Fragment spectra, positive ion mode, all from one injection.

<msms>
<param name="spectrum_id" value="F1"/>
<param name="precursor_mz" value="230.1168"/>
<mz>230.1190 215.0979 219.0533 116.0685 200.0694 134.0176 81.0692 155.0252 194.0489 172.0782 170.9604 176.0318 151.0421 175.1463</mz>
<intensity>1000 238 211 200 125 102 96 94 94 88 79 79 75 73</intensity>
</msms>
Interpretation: The ion is C14H16NO2+. This scan alone may not settle the call. RT = 1.3 min

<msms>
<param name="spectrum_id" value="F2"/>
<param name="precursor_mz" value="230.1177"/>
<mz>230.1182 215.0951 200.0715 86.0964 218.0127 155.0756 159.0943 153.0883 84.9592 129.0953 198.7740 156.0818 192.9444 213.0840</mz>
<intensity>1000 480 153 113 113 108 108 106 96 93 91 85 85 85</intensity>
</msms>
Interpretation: The ion is C14H16NO2+. RT = 1.3 min

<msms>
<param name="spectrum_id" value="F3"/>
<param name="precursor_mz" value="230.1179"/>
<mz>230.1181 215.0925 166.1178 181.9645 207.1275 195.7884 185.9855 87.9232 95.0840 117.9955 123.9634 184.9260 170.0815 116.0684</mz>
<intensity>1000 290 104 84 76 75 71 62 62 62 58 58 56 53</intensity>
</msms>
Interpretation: The ion is C14H16NO2+. This scan alone may not settle the call. RT = 1.3 min

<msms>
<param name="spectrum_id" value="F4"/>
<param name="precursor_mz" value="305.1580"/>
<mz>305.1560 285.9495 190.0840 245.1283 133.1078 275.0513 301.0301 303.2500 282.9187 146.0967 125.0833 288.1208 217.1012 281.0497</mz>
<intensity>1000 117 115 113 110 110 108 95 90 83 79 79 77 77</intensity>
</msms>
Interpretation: Tentative composition C12H26NaO7+. This ion alone may not settle the call. RT = 1.3 min

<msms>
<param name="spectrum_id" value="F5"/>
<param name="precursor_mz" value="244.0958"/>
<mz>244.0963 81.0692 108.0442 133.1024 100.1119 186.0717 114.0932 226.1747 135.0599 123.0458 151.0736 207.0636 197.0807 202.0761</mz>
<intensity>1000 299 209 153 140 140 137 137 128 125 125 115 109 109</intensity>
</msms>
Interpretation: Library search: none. No formula scored well. Small ions: 108.0442 C6H6NO+, 100.1119 C6H14N+. RT = 1.3 min

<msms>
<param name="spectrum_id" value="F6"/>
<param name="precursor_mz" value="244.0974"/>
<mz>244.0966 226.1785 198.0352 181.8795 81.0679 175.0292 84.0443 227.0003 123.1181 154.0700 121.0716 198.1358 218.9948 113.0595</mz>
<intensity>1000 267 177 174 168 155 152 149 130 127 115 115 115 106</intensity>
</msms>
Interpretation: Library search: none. No formula scored well. Small ions: 84.0443 C4H6NO+. Commonly read as 84.0443 (glutamate or glutamine fragment), though other structures fit. RT = 1.3 min

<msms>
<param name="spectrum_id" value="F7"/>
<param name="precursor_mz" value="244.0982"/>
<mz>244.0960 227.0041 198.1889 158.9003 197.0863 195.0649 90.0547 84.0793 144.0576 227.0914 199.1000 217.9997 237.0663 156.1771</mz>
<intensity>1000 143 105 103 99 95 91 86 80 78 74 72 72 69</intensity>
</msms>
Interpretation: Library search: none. No formula scored well. Small ions: 90.0547 C3H8NO2+. RT = 1.4 min

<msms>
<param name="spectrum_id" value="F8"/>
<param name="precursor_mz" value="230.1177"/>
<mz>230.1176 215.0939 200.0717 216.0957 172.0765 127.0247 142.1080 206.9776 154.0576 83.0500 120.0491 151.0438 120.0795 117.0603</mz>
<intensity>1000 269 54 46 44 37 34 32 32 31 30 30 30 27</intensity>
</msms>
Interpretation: Tentative composition C14H16NO2+. RT = 1.4 min

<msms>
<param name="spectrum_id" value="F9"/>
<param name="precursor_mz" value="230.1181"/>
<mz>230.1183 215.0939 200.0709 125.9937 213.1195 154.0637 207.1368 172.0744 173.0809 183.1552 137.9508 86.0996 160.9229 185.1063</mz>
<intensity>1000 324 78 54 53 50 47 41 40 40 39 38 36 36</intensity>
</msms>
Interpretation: Tentative composition C14H16NO2+. RT = 1.4 min

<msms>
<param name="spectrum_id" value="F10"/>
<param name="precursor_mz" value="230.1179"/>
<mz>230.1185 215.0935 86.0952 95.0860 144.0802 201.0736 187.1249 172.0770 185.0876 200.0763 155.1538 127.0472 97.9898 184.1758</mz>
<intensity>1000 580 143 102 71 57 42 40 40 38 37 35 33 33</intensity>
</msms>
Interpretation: Tentative composition C14H16NO2+. RT = 1.4 min.
Peaks:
  230.1185 = precursor
  215.0935 = C13H13NO2+•
  144.0802 = C10H10N+ loss of C4H6O2
  95.0860 = C7H11+

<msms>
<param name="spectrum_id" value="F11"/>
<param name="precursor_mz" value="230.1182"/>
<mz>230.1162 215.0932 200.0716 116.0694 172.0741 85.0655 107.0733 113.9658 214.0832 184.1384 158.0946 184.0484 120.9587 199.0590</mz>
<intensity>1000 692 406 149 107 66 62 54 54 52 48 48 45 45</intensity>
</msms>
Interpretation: Likely formula C14H15NO2 ([M+H]+, ion C14H16NO2+). RT = 1.4 min.
Peaks:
  230.1162 = precursor
  215.0932 = C13H13NO2+•
  200.0716 = C12H10NO2+ loss of C2H6
  85.0655 = C5H9O+

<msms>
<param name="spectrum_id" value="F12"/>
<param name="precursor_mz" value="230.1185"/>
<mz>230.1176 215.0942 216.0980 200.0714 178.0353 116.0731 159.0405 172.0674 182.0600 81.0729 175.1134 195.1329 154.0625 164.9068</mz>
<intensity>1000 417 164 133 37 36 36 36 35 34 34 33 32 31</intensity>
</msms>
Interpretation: The ion is C14H16NO2+. This scan alone may not settle the call. RT = 1.5 min.
Peaks:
  230.1176 = precursor
  215.0942 = C13H13NO2+•
  200.0714 = C12H10NO2+ loss of C2H6
  182.0600 = C12H8NO+ loss of C2H8O

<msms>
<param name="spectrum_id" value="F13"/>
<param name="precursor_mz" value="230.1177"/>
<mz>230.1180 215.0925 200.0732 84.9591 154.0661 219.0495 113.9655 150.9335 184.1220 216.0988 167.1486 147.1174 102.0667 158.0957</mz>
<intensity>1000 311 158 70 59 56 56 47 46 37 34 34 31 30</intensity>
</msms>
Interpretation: Tentative composition C14H16NO2+. RT = 1.5 min

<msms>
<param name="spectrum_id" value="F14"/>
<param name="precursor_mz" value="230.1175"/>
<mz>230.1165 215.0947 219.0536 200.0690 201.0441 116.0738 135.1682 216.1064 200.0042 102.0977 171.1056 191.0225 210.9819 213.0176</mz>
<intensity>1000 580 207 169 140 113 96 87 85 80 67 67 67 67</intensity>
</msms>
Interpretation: Tentative composition C14H16NO2+. RT = 1.5 min

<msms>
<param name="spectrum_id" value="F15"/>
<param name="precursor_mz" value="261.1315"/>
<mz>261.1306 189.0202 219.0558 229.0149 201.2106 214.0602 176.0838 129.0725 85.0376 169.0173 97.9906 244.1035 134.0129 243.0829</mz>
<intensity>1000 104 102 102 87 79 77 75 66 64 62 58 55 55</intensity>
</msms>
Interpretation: The ion is C10H22NaO6+. This ion alone may not settle the call. RT = 1.5 min

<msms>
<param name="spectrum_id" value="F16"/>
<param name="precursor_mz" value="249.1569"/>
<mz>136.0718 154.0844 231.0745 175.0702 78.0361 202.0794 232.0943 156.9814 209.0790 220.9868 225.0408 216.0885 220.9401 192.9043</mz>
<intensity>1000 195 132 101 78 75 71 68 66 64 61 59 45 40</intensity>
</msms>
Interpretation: Tentative composition C12H22N2NaO2+. This ion alone may not settle the call. Much of the strong signal is not assigned to this ion. RT = 1.5 min

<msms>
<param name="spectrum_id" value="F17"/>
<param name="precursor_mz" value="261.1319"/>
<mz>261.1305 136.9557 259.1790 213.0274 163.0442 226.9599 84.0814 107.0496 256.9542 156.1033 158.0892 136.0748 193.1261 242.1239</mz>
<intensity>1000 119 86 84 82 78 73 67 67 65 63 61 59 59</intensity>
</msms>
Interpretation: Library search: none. No formula scored well. Small ions: 107.0496 C7H7O+, 84.0814 C5H10N+. Commonly read as 84.0814 (lysine or pipecolate immonium), though other structures fit. RT = 1.5 min

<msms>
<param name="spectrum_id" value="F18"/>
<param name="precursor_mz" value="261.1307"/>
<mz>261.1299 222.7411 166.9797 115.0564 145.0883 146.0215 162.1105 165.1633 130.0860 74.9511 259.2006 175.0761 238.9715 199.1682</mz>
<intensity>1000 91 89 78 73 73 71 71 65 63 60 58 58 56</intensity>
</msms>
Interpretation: The ion is C10H22NaO6+. This ion alone may not settle the call. RT = 1.6 min

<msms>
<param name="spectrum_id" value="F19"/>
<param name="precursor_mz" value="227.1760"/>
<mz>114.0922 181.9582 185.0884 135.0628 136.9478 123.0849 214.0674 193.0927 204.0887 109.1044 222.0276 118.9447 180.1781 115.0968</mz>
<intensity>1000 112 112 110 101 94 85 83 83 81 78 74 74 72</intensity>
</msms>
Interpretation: Tentative composition C12H23N2O2+. RT = 1.6 min.
Peaks:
  114.0922 = C6H12NO+

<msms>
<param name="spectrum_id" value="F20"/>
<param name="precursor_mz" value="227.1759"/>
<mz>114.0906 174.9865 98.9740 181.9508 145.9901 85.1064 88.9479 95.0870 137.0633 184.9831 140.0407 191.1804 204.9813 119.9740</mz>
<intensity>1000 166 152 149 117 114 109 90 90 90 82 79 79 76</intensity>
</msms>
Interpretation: Tentative composition C12H23N2O2+. RT = 1.6 min.
Peaks:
  114.0906 = C6H12NO+

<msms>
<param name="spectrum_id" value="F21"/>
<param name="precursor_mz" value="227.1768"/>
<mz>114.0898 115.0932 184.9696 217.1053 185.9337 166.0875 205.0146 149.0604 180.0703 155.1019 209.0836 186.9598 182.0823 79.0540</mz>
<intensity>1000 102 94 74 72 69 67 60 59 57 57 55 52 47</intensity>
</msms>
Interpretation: Tentative composition C12H23N2O2+. This scan alone may not settle the call. Much of the strong signal is not assigned to this ion. RT = 1.6 min

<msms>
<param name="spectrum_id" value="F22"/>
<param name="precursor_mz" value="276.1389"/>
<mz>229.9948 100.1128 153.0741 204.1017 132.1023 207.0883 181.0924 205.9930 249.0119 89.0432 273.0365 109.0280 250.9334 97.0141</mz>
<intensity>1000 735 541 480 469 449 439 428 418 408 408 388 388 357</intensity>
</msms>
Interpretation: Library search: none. No formula scored well. Small ions: 132.1023 C6H14NO2+. RT = 1.7 min

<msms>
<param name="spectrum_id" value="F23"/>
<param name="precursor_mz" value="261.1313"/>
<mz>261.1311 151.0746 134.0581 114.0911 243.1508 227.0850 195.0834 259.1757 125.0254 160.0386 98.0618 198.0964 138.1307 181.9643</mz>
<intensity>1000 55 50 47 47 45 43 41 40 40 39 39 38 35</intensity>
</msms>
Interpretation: The ion is C10H22NaO6+. This ion alone may not settle the call. RT = 1.7 min

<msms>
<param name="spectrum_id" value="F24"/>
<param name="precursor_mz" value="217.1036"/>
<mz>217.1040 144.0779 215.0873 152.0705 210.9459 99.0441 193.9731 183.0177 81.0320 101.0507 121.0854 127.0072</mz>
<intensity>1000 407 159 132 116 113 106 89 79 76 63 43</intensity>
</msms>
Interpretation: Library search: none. No formula scored well. Small ions: 121.0854 C5H13O3+. RT = 1.8 min

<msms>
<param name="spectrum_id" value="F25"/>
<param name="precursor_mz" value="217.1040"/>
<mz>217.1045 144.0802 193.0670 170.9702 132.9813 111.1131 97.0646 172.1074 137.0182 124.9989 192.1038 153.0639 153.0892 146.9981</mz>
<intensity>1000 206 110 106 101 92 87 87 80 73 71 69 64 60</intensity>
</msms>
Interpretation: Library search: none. No formula scored well. Small ions: 172.1074 C7H14N3O2+. RT = 1.8 min

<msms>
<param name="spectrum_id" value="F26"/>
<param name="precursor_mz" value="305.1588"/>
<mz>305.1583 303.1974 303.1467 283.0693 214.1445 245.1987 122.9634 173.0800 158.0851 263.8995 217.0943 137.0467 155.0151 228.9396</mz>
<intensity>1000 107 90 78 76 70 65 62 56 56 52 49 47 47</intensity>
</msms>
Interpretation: Tentative composition C12H26NaO7+. This ion alone may not settle the call. RT = 1.8 min

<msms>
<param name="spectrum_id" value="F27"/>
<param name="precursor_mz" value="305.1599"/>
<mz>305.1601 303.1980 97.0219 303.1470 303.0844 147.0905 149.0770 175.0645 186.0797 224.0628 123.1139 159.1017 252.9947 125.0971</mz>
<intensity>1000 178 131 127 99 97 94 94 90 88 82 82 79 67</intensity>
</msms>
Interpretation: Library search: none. No formula scored well. Neutral losses: C6H10O4 to 159.1017, C6H12O6 to 125.0971. Small ions: 159.1017 C8H15O3+. RT = 1.8 min

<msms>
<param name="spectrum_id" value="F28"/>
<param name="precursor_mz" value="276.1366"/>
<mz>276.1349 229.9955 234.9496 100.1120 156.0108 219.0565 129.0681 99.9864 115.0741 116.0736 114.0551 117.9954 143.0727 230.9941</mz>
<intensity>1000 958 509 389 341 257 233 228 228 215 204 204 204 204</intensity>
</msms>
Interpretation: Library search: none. No formula scored well. Small ions: 114.0551 C5H8NO2+, 100.1120 C6H14N+. RT = 1.9 min

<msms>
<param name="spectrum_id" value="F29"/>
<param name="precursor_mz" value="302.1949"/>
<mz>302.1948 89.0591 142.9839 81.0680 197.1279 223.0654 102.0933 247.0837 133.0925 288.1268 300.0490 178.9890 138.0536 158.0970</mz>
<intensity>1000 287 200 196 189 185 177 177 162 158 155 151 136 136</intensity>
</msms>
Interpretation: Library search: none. No formula scored well. Small ions: 158.0970 C11H12N+, 89.0591 C4H9O2+. Commonly read as 89.0591 (polyethylene glycol unit), though other structures fit. RT = 1.9 min

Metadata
Sample origin: Homo sapiens
Mass spectrometer: maXis
Preparation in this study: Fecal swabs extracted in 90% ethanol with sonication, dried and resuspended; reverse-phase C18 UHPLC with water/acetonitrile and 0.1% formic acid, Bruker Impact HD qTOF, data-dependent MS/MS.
Extract: 90% ethanol
Material: feces (swab extract)
Title: AMG 500 09202016
